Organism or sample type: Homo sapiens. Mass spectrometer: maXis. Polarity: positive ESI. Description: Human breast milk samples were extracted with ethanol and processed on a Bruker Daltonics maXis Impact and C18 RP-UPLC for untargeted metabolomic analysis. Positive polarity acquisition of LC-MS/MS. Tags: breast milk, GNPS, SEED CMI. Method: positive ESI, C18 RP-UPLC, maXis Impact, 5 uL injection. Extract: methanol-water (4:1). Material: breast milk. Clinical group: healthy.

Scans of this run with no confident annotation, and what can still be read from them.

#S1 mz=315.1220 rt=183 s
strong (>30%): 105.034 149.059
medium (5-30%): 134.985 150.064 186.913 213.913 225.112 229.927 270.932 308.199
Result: Likely Diethylene glycol dibenzoate, O=C(OCCOCCOC(=O)c1ccccc1)c1ccccc1 (C18H18O5, [M+H]+). This scan alone may not settle the call.
Peak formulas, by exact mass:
149.059 C9H9O2+ loss of C9H10O3
105.034 C7H5O+ benzoyl
Ranked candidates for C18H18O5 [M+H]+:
87% Diethylene glycol dibenzoate, O=C(OCCOCCOC(=O)c1ccccc1)c1ccccc1
13% something else

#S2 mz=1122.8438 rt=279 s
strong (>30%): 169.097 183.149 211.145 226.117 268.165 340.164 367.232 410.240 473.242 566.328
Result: Small ions: 169.097 C8H13N2O2+.

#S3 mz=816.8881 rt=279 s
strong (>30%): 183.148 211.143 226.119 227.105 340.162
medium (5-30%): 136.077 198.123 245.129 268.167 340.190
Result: Unassigned.

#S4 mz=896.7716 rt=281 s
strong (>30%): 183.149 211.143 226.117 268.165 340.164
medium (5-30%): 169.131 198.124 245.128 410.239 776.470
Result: Not annotated.

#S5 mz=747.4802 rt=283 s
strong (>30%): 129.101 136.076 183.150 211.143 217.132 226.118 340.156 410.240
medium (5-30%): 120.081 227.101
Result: Small ions: 120.081 C8H10N+.

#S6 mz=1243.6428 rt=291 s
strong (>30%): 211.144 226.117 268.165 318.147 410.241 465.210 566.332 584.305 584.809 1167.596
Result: Unknown.

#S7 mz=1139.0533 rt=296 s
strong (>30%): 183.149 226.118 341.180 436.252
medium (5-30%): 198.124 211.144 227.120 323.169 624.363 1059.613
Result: No confident match or formula.

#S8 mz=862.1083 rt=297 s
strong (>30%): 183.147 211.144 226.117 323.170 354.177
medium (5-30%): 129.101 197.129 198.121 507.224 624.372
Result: Unknown.
